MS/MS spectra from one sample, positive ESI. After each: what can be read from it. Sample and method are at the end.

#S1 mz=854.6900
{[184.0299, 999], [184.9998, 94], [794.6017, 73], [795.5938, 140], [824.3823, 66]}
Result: Best ion formula, uncertain: C50H95NO7P+. What was isolated is the M+2 isotope of that ion. Retention 24.1 min.

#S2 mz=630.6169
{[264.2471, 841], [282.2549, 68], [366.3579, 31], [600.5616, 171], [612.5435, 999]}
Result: Best ion formula, uncertain: C42H80NO2+. A better scan would help confirm this. Some main peaks are unassigned, so the spectrum may be mixed. Retention 24.4 min.

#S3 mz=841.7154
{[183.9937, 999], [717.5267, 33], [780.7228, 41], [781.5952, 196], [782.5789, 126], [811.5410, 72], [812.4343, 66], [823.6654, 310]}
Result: The ion is C49H98N2O6P+. A better scan would help confirm this. Retention 24.2 min.

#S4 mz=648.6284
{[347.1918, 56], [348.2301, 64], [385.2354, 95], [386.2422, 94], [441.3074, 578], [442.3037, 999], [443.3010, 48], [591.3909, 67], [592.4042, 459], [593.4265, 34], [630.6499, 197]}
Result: The ion is C42H82NO3+. A better scan would help confirm this. Some main peaks are unassigned, so the spectrum may be mixed. Retention 24.5 min.

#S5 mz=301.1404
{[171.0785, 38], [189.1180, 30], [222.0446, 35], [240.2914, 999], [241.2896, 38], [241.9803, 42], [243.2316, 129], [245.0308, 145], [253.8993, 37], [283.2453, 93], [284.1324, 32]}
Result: The ion is C16H22NaO4+. Another ion of the same compound would help confirm this. Some main peaks are unassigned, so the spectrum may be mixed. Retention 23.6 min.

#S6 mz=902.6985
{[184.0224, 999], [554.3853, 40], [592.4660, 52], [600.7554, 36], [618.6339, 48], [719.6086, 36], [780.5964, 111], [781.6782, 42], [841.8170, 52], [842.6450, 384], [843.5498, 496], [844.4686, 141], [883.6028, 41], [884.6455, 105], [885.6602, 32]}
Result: Best ion formula, uncertain: C54H97NO7P+. A better scan would help confirm this. Retention 23.7 min.

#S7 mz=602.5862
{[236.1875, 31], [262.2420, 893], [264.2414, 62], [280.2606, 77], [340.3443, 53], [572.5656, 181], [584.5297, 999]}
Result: The ion is C40H76NO2+. A better scan would help confirm this. Some main peaks are unassigned, so the spectrum may be mixed. Retention 23.7 min.

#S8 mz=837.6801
{[146.9821, 105] C2H5NaO4P+, [654.6169, 999], [778.6093, 459] C44H86NNaO6P+, [837.6835, 38] C47H95N2NaO6P+ precursor}
Result: Likely the lipid SM 42:1;O2 (C47H95N2O6P, [M+Na]+). Retention 24.3 min.

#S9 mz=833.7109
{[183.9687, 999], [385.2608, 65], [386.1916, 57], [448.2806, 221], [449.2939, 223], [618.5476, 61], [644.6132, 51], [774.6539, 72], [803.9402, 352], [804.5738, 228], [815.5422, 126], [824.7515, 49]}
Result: Best ion formula, uncertain: C47H98N2O7P+. A better scan would help confirm this. Retention 23.7 min.

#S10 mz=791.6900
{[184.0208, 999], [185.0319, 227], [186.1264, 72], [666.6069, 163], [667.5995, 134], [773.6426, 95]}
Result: Best ion formula, uncertain: C45H94N2O6P+. What was isolated is the M+2 isotope of that ion. Retention 23.7 min.

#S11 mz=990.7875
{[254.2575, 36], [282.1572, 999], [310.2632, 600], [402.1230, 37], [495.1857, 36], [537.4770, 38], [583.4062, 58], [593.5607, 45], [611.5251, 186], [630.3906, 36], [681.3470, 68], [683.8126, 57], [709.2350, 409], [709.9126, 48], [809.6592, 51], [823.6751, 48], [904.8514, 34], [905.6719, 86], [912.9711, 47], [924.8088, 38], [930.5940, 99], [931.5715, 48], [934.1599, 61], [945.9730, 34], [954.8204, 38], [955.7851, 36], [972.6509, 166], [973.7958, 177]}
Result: Best ion formula, uncertain: C59H109NO8P+. A better scan would help confirm this. Retention 23.9 min.

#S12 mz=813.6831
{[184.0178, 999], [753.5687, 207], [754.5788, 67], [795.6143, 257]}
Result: Best ion formula, uncertain: C47H94N2O6P+. A better scan would help confirm this. Retention 23.7 min.

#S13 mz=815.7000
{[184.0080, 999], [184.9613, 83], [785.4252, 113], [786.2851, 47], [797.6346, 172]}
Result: The ion is C47H96N2O6P+. A better scan would help confirm this. Retention 23.7 min.

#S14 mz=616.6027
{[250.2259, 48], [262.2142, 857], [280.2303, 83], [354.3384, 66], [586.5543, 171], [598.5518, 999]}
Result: The ion is C41H78NO2+. A better scan would help confirm this. Retention 24.2 min.

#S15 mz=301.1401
{[170.9993, 66], [173.1159, 37], [240.1488, 999] C15H21NaO+•, [241.0623, 145], [244.9686, 116], [254.2720, 37], [265.2096, 53], [273.2481, 65], [282.2806, 56], [283.2401, 129], [284.1129, 113]}
Result: Likely formula C16H22O4 ([M+Na]+, ion C16H22NaO4+). Another ion of the same compound would help confirm this. Retention 24.0 min.

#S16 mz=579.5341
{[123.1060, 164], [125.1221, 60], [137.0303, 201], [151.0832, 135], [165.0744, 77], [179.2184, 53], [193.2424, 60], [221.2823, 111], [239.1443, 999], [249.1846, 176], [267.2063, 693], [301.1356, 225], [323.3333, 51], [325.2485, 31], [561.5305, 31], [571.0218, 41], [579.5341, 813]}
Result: Best ion formula, uncertain: C37H71O4+. Retention 24.2 min.

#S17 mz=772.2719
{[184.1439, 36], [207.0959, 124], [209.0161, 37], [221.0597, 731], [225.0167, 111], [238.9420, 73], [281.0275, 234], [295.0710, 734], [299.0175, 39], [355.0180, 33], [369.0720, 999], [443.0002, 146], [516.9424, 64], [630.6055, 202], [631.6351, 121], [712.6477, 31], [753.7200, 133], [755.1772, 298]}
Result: Reads as siloxane background ion. A better scan would help confirm this. Retention 23.9 min.

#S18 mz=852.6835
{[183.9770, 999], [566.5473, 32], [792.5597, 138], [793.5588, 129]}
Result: Best ion formula, uncertain: C50H95NO7P+. A better scan would help confirm this. Retention 24.1 min.

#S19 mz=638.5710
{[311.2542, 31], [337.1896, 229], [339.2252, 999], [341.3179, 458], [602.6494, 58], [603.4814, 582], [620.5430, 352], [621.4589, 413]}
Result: The ion is C39H76NO5+. A better scan would help confirm this. Some main peaks are unassigned, so the spectrum may be mixed. Retention 23.6 min.

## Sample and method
Organism or sample type: Homo sapiens
Acquired on: LTQ Velos ETD
Study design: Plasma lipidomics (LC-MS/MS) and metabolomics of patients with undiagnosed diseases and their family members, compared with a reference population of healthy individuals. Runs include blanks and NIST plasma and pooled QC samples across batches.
Method: LC-MS/MS lipidomics, positive mode
Material: blood plasma
Clinical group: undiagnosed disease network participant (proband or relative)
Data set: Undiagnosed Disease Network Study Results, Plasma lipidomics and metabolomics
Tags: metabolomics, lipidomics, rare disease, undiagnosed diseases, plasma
